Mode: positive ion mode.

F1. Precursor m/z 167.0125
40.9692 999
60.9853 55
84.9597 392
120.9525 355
Reads as inorganic or metal-containing ion. tR 0.4 min.

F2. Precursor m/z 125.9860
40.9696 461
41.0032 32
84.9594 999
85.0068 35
Reads as inorganic or metal-containing ion. tR 0.4 min.

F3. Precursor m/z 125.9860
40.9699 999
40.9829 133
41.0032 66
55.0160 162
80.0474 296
Reads as inorganic or metal-containing ion. A better scan would help confirm this. tR 0.4 min.

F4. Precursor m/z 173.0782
45.0331 999 C2H5O+
45.0597 45
71.8820 197
157.0635 767
[M+Na]+ of C6H14O4, probably Triethylene glycol, OCCOCCOCCO. Class: Organooxygen compounds. This ion alone may not settle the call. tR 0.4 min.

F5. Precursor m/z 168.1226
45.0330 999 C2H5O+
89.0596 860 C4H9O2+ (loss of C2H9NO2)
107.0705 35
133.0857 89 C6H13O3+ (loss of H2O + NH3)
151.0967 370 C6H15O4+ (loss of NH3)
[M+NH4]+ of C6H14O4, probably Triethylene glycol, OCCOCCOCCO. Class: Organooxygen compounds. tR 0.4 min.
Ranked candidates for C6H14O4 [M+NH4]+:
- Triethylene glycol, OCCOCCOCCO: 0.79
- not listed: 0.21

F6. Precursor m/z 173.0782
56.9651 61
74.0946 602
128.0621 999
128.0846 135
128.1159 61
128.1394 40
The ion is C6H14NaO4+. This ion alone may not settle the call. Some main peaks are unassigned, so the spectrum may be mixed. tR 0.5 min.

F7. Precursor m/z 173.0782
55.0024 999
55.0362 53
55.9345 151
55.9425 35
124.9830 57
The ion is C6H14NaO4+. This ion alone may not settle the call. Some main peaks are unassigned, so the spectrum may be mixed. tR 0.5 min.

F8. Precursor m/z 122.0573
53.0375 999 C4H5+ (loss of CH4NNaO)
53.0649 51
81.0550 101
Ion formula probably C5H9NNaO+. This ion alone may not settle the call. tR 0.5 min.

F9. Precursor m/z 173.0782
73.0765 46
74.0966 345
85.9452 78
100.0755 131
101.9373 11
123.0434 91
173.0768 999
The ion is C6H14NaO4+. This ion alone may not settle the call. tR 0.5 min.

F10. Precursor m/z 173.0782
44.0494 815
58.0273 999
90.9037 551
The ion is C6H14NaO4+. This ion alone may not settle the call. Some main peaks are unassigned, so the spectrum may be mixed. tR 0.5 min.

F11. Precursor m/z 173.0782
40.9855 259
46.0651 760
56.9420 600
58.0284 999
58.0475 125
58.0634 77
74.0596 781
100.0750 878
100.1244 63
The ion is C6H14NaO4+. This ion alone may not settle the call. Some main peaks are unassigned, so the spectrum may be mixed. tR 0.6 min.

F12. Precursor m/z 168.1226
45.0331 999 C2H5O+
89.0596 912 C4H9O2+ (loss of C2H9NO2)
133.0860 56 C6H13O3+ (loss of H2O + NH3)
151.0967 386 C6H15O4+ (loss of NH3)
[M+NH4]+ of C6H14O4, probably Triethylene glycol, OCCOCCOCCO. Class: Organooxygen compounds. tR 0.6 min.
Ranked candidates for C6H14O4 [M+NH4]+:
- Triethylene glycol, OCCOCCOCCO: 0.79
- not listed: 0.21

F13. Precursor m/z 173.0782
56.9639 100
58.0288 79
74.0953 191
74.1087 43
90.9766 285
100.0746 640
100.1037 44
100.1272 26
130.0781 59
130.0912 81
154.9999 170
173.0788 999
The ion is C6H14NaO4+. This ion alone may not settle the call. Some main peaks are unassigned, so the spectrum may be mixed. tR 0.6 min.

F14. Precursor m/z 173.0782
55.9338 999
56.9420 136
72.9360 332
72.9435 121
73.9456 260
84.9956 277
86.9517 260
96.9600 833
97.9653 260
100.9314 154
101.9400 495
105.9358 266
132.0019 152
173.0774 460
Reads as inorganic or metal-containing ion. tR 0.7 min.

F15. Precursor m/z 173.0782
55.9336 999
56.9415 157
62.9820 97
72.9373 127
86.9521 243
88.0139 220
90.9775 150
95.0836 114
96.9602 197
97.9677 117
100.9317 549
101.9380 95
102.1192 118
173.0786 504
Reads as inorganic or metal-containing ion. tR 0.7 min.

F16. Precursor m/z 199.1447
41.0379 63 C3H5+
44.0488 31
58.0283 612 C2H4NO+
69.0330 150 C4H5O+
100.0754 999 C5H10NO+ (loss of C5H9NO)
100.1252 36
Ion formula probably C10H19N2O2+. This spectrum alone may not be enough to confirm it. tR 0.7 min.

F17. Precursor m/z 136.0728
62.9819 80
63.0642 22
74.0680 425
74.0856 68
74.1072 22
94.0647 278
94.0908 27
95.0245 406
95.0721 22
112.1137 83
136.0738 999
The ion is C6H11NNaO+. This ion alone may not settle the call. tR 0.7 min.

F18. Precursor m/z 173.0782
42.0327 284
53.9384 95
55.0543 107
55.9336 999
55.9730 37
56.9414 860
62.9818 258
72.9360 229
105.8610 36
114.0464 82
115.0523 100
Reads as inorganic or metal-containing ion. tR 0.8 min.

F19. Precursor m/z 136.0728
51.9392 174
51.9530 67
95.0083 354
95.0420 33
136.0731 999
The ion is C6H11NNaO+. This ion alone may not settle the call. tR 0.8 min.

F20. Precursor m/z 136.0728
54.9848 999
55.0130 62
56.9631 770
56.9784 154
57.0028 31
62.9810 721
The ion is C6H11NNaO+. This ion alone may not settle the call. Some main peaks are unassigned, so the spectrum may be mixed. tR 0.8 min.

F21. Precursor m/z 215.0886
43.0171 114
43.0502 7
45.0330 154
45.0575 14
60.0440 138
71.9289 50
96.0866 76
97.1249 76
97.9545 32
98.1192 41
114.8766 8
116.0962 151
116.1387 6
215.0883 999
Fragments with one fitting formula: 60.0440 C2H6NO+, 45.0330 C2H5O+, 43.0171 C2H3O+. tR 0.8 min.

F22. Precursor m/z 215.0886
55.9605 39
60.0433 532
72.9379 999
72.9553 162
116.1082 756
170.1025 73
Fragments with one fitting formula: 60.0433 C2H6NO+. tR 0.8 min.

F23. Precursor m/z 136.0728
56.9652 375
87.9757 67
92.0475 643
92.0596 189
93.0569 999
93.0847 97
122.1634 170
The ion is C6H11NNaO+. This ion alone may not settle the call. tR 0.8 min.

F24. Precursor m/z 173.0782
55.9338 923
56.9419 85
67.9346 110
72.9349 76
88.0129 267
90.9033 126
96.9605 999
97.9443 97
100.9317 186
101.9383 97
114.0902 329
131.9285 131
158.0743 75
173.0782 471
Reads as inorganic or metal-containing ion. tR 0.8 min.

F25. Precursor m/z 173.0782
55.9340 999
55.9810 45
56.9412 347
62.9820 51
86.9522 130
Reads as inorganic or metal-containing ion. tR 0.8 min.

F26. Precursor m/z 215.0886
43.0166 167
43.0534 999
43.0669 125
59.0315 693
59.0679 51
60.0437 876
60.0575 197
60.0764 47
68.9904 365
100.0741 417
Fragments with one fitting formula: 60.0437 C2H6NO+, 43.0534 C3H7+, 43.0166 C2H3O+. tR 0.9 min.

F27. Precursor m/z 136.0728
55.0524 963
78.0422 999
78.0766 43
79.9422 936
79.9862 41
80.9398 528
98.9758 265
The ion is C6H11NNaO+. This ion alone may not settle the call. Some main peaks are unassigned, so the spectrum may be mixed. tR 0.9 min.

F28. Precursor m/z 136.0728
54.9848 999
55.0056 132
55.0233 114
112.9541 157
The ion is C6H11NNaO+. This ion alone may not settle the call. Some main peaks are unassigned, so the spectrum may be mixed. tR 0.9 min.

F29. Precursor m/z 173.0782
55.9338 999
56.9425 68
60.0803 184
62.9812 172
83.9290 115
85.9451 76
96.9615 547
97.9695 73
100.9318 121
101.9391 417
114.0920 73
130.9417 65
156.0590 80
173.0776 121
Reads as inorganic or metal-containing ion. tR 0.9 min.

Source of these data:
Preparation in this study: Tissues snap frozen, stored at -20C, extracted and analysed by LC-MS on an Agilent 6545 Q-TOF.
Run type: standard
Project: Thapsia Chemical Defense
